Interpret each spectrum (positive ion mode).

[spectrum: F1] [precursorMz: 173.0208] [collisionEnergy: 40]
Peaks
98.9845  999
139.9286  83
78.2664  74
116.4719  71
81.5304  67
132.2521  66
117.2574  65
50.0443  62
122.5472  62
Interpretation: Likely formula C3H9O6P ([M+H]+, ion C3H10O6P+). (p = 0.78). RT 704 s.
Ranked candidates for C3H9O6P [M+H]+: Glycerol 3-phosphate, O=P(O)(O)OCC(O)CO: 30%; 1,1-dihydroxypropan-2-yl dihydrogen phosphate, CC(OP(=O)(O)O)C(O)O: 17%; 1,3-dihydroxypropyl dihydrogen phosphate, O=P(O)(O)OC(O)CCO: 9%; other: 44%
Annotated peaks: 98.9845: H4O4P+ (C3H6O2 lost)

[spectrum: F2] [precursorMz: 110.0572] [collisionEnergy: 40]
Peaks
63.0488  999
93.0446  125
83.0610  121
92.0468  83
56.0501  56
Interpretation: Unassigned. RT 710 s.

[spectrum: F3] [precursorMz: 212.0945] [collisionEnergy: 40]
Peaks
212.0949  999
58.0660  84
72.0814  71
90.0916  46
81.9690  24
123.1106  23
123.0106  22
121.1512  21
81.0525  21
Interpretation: [M+H]+ of C7H17NO4S; a weak lead is C[N+](C)(CCO)CCCS(=O)(=O)[O-] or something close to it. (p = 0.51). RT 785 s.
Ranked candidates for C7H17NO4S [M+H]+: C[N+](C)(CCO)CCCS(=O)(=O)[O-]: 40%; other: 60%
Annotated peaks: 212.0949: precursor; 123.0106: C3H7O3S+ (C4H11NO lost); 90.0916: C4H12NO+; 72.0814: C4H10N+; 58.0660: C3H8N+

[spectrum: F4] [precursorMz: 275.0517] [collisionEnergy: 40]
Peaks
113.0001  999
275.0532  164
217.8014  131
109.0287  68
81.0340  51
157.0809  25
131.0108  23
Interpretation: Tentatively COP(=O)(O)OC1C(O)C(O)C(O)C(O)C1O (C7H15O9P, [M+H]+). (p = 0.64). RT 714 s.
Ranked candidates for C7H15O9P [M+H]+: COP(=O)(O)OC1C(O)C(O)C(O)C(O)C1O: 64%; other: 36%
Annotated peaks: 275.0532: precursor; 113.0001: CH6O4P+; 109.0287: C6H5O2+; 81.0340: C5H5O+

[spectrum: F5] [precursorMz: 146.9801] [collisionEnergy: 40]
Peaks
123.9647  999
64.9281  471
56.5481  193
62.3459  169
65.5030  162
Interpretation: Reads as inorganic or metal-containing ion. (p = 0.80). RT 810 s.

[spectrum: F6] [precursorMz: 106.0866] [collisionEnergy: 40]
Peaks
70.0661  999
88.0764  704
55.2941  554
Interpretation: Likely Diethanolamine, OCCNCCO (C4H11NO2, [M+H]+). Likely class: Organonitrogen compounds. (p = 0.87). RT 751 s.
Ranked candidates for C4H11NO2 [M+H]+: Diethanolamine, OCCNCCO: 87%; other: 13%
Annotated peaks: 88.0764: C4H10NO+ (H2O lost); 70.0661: C4H8N+ (2 H2O lost)

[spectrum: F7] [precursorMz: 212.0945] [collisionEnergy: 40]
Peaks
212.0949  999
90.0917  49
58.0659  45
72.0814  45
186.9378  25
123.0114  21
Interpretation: Ion formula probably C7H18NO4S+. Likely class: Organic sulfonic acids and derivatives. (p = 0.76). RT 708 s.
Ranked candidates for C7H17NO4S [M+H]+: C[N+](C)(CCO)CCCS(=O)(=O)[O-]: 28%; CCN(CCO)CCCS(=O)(=O)O (in silico): 3%; other: 69%
Annotated peaks: 212.0949: precursor; 123.0114: C3H7O3S+ (C4H11NO lost); 90.0917: C4H12NO+; 72.0814: C4H10N+; 58.0659: C3H8N+

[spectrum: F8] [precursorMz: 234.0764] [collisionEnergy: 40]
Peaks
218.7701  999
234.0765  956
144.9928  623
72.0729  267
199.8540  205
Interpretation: Ion formula probably C7H17NNaO4S+. This scan alone may not settle the call. RT 729 s.

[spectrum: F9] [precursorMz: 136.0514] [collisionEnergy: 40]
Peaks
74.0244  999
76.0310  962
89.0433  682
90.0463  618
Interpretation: The ion is C4H8NO4+. The selected precursor is its M+2 isotope peak. RT 702 s.

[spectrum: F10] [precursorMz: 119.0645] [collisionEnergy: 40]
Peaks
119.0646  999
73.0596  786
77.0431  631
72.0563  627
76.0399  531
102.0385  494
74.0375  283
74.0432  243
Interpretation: The ion is C3H8N3O2+. The selected precursor is its M+1 isotope peak. RT 709 s.

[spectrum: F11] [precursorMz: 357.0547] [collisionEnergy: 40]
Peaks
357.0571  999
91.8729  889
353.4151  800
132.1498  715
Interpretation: The ion is C9H19NaO11P+. Another ion of the same compound would help confirm this. Much of the strong signal is not assigned to this ion. RT 759 s.

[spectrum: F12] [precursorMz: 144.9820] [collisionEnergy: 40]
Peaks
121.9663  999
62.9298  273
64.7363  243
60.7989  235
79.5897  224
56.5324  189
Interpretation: Reads as inorganic or metal-containing ion. (p = 0.80). RT 733 s.

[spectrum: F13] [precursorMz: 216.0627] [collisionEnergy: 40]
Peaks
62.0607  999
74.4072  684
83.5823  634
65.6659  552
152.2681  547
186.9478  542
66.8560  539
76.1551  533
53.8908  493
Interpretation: The ion is C5H15NO6P+. This scan alone may not settle the call. Much of the strong signal is not assigned to this ion. RT 704 s.

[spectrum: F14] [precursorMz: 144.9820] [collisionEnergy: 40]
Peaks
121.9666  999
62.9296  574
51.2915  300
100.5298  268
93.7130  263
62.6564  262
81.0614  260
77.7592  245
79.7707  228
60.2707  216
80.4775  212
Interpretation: Reads as inorganic or metal-containing ion. This scan alone may not settle the call. (p = 0.78). RT 810 s.

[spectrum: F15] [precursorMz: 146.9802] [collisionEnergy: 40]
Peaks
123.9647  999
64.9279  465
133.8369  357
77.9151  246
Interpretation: Reads as inorganic or metal-containing ion. (p = 0.65). RT 733 s.

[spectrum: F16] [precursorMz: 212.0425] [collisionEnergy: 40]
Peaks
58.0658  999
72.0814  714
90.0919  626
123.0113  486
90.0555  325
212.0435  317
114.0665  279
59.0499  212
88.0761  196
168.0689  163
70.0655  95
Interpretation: Likely Phosphocreatine, CN(CC(=O)O)C(=N)NP(=O)(O)O (C4H10N3O5P, [M+H]+). Likely class: Carboxylic acids and derivatives. (p = 0.85) The spectrum may be mixed. RT 715 s.
Ranked candidates for C4H10N3O5P [M+H]+: Phosphocreatine, CN(CC(=O)O)C(=N)NP(=O)(O)O: 85%; other: 15%
Annotated peaks: 212.0435: precursor; 114.0665: C4H8N3O+ (H3PO4 lost); 90.0555: C3H8NO2+; 88.0761: C4H10NO+; 72.0814: C4H10N+; 70.0655: C4H8N+; 59.0499: C3H7O+; 58.0658: C3H8N+

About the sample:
Acquired on: Thermo Q Exactive Orbitrap
Preparation in this study: DMEM plus 10% FBS, with or without 0.2 mM hydrogen peroxide for 30 min, frozen, extracted with methanol plus amino acid internal standards, dried, reconstituted. ZIC-pHILIC column, Q Exactive Orbitrap.
Study design: Cell culture medium (DMEM with 10% fetal bovine serum) was treated with or without hydrogen peroxide to find catabolic products of tryptophan. The metabolomes of treated and untreated medium were compared by untargeted LC-MS.
Run type: medium control
Material: DMEM with 10% fetal bovine serum
Sample: group: VEH; chromatography: HILIC; SeQuant ZIC-pHILIC 5um polymer, 150x2.1mm
Data set: Identifying a tryptophan derivative in hydrogen peroxide-treated cell culture medium
Repository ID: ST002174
